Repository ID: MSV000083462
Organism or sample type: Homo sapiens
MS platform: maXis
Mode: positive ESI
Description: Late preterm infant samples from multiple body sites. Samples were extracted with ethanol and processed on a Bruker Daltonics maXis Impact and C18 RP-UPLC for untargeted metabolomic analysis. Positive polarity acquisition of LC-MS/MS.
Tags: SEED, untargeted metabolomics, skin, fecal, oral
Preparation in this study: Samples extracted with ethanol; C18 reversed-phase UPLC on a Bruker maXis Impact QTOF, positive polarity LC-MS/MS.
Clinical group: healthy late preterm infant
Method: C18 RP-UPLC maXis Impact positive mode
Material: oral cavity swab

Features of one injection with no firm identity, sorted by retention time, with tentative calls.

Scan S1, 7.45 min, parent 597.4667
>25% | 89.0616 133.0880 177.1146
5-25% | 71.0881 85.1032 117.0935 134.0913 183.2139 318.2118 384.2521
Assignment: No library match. No confident formula. Low-mass fragments fit 89.0616 C4H9O2+, 85.1032 C6H13+. Commonly read as 89.0616 (polyethylene glycol unit), though other structures fit.

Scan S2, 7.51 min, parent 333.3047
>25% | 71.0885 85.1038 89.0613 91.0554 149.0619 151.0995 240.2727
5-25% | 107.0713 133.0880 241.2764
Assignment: Tentative composition C19H41O4+. A better scan would help confirm this.

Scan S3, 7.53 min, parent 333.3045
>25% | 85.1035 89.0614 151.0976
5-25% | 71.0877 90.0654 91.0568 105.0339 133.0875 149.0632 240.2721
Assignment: Tentative composition C19H41O4+. A better scan would help confirm this.
Peaks: 151.0976: C6H15O4+
Possible structures for C19H40O4 [M+H]+ (probability): 0.27 2-[2-(2-tridecoxyethoxy)ethoxy]ethanol, CCCCCCCCCCCCCOCCOCCOCCO | 0.04 2-[2-[2-(11-methyldodecoxy)ethoxy]ethoxy]ethanol, CC(C)CCCCCCCCCCOCCOCCOCCO | 0.69 none of these

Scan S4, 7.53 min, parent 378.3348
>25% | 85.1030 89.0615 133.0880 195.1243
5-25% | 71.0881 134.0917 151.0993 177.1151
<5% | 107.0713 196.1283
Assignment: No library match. No confident formula. Low-mass fragments fit 89.0615 C4H9O2+, 85.1030 C6H13+. Commonly read as 89.0615 (polyethylene glycol unit), though other structures fit.

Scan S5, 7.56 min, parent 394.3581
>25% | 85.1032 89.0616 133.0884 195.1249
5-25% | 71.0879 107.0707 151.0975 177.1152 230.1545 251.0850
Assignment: [M+NH4]+ of C21H44O5; a weak lead is 2-[2-[2-(2-tridecoxyethoxy)ethoxy]ethoxy]ethanol, CCCCCCCCCCCCCOCCOCCOCCOCCO or something close to it. A better scan would help confirm this.
Peaks: 85.1032: C6H13+ | 107.0707: C4H11O3+ | 151.0975: C6H15O4+ | 195.1249: C8H19O5+
Possible structures for C21H44O5 [M+NH4]+ (probability): 0.54 2-[2-[2-(2-tridecoxyethoxy)ethoxy]ethoxy]ethanol, CCCCCCCCCCCCCOCCOCCOCCOCCO | 0.46 none of these

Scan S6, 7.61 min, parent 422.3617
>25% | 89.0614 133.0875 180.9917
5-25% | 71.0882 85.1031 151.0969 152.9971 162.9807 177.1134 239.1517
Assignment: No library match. No confident formula. Low-mass fragments fit 89.0614 C4H9O2+, 85.1031 C6H13+. Commonly read as 89.0614 (polyethylene glycol unit), though other structures fit.

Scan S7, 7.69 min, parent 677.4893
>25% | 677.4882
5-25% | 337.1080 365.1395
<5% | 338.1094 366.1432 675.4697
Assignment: Tentative composition C34H70NaO11+. Another ion of the same compound would help confirm this.

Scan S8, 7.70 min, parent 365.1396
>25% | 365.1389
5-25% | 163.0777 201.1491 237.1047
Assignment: Tentative composition C20H22NaO5+. A better scan would help confirm this.

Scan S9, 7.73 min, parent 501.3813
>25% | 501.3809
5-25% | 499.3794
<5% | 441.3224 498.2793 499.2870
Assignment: Tentative composition C26H54NaO7+. Another ion of the same compound would help confirm this.

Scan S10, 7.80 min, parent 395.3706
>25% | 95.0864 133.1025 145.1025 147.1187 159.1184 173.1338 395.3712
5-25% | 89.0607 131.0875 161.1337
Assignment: C29H47+; most likely C29H50O2 as [M+H-2H2O]+. No structure assigned. Class: Steroids and steroid derivatives.
Peaks: 95.0864: C7H11+ | 131.0875: C10H11+ | 133.1025: C10H13+ | 145.1025: C11H13+ | 147.1187: C11H15+ | 159.1184: C12H15+ | 161.1337: C12H17+ | 173.1338: C13H17+ | 395.3712: C29H47+ precursor

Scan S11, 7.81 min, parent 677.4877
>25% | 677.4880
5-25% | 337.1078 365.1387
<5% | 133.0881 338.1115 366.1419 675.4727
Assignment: Tentative composition C34H70NaO11+. Another ion of the same compound would help confirm this.

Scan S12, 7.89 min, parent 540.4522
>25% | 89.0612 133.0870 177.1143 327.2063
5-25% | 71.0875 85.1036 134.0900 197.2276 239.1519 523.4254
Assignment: Tentative composition C28H62NO8+. A better scan would help confirm this.
Peaks: 71.0875: C5H11+ | 197.2276: C14H29+ | 523.4254: C28H59O8+ loss of NH3
Possible structures for C28H58O8 [M+NH4]+ (probability): 0.35 CCCCCCCCCCCCCCOCCOCCOCCOCCOCCOCCOCCO | 0.65 none of these

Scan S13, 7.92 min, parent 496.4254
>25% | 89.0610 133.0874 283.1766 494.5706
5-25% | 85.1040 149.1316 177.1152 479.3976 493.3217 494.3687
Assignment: Tentative composition C26H58NO7+. A better scan would help confirm this.
Peaks: 149.1316: C11H17+ | 283.1766: C12H27O7+ | 479.3976: C26H55O7+ loss of NH3

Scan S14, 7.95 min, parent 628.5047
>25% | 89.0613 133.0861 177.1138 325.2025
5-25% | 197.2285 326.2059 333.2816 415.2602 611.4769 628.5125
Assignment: Tentative composition C32H70NO10+. A better scan would help confirm this.
Peaks: 89.0613: C4H9O2+ | 133.0861: C6H13O3+ | 177.1138: C8H17O4+ | 197.2285: C14H29+ | 325.2025: C18H29O5+ | 333.2816: C22H37O2+ | 611.4769: C32H67O10+ loss of NH3
Possible structures for C32H66O10 [M+NH4]+ (probability): 0.30 CCCCCCCCCCCCCCOCCOCCOCCOCCOCCOCCOCCOCCOCCO | 0.04 CCCCCCCCOCCOCCOCCOCCOCCOCCOCCOCCOCCOCCCCCC | 0.03 CCCCCCCOCCOCCOCCOCCOCCOCCOCCOCCOCCOCCCCCCC | 0.63 none of these

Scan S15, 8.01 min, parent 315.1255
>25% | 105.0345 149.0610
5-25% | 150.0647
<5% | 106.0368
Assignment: [M+H]+ of C18H18O5; probably Diethylene glycol dibenzoate, O=C(OCCOCCOC(=O)c1ccccc1)c1ccccc1 or a near isomer.
Peaks: 105.0345: C7H5O+ | 149.0610: C9H9O2+
Possible structures for C18H18O5 [M+H]+ (probability): 0.45 Diethylene glycol dibenzoate, O=C(OCCOCCOC(=O)c1ccccc1)c1ccccc1 | 0.55 none of these

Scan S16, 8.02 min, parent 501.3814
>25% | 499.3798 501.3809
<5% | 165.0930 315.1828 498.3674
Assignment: Tentative composition C26H54NaO7+. Another ion of the same compound would help confirm this.

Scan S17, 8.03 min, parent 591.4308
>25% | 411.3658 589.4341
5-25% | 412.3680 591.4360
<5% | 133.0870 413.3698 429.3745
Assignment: Ion formula C35H59O7+; adduct and structure open. A better scan would help confirm this. Much of the strong signal is not assigned to this ion.

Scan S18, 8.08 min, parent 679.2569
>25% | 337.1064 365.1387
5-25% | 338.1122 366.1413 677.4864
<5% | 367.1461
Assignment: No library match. Tentative formulas, best first: C33H43O15+ 0.23.

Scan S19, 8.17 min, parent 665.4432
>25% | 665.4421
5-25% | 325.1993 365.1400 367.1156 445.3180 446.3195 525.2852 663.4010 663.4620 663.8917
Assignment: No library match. Tentative formulas, best first: C34H66O10P+ 0.10.

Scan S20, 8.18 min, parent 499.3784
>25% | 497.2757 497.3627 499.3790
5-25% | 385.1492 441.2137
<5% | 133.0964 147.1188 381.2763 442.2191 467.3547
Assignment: Tentative composition C32H51O4+. A better scan would help confirm this.

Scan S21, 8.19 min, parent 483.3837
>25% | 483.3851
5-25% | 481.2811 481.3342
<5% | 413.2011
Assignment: Tentative composition C30H52NaO3+. A better scan would help confirm this.

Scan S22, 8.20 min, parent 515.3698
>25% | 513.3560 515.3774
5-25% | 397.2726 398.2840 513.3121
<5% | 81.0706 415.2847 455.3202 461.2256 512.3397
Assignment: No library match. Tentative formulas, best first: C27H51N2O7+ 0.16. Low-mass fragments fit 81.0706 C6H9+.

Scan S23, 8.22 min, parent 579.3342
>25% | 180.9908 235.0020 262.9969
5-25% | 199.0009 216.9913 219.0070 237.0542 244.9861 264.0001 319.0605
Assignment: Tentative composition C28H52O10P+. A better scan would help confirm this.

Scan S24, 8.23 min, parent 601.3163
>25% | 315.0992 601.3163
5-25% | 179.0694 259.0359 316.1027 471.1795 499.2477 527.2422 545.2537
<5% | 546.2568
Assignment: C28H51NaO10P+; most likely C28H51O10P as [M+Na]+. No structure assigned. A better scan would help confirm this.
Peaks: 471.1795: C20H33NaO9P+ | 527.2422: C24H41NaO9P+ loss of C4H10O | 545.2537: C24H43NaO10P+ loss of C4H8 | 601.3163: C28H51NaO10P+ precursor

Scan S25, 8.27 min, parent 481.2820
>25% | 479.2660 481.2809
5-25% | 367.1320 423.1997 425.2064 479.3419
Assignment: Tentative composition C32H37N2O2+. A better scan would help confirm this.

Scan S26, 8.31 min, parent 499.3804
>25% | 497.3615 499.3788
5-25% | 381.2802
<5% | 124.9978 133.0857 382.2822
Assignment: Tentative composition C32H51O4+. A better scan would help confirm this.

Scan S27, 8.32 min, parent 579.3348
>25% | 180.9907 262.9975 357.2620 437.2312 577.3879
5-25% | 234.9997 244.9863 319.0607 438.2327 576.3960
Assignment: Tentative composition C28H52O10P+. A better scan would help confirm this.

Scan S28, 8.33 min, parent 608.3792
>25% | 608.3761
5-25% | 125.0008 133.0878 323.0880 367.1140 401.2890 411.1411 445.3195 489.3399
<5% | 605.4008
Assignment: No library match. No confident formula.

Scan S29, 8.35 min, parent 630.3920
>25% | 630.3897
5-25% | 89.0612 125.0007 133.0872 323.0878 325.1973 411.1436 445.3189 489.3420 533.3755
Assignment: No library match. No confident formula. Low-mass fragments fit 89.0612 C4H9O2+. Commonly read as 89.0612 (polyethylene glycol unit), though other structures fit.

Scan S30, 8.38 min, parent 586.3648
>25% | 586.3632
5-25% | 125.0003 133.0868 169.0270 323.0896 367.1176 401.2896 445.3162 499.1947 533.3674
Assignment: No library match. No confident formula.
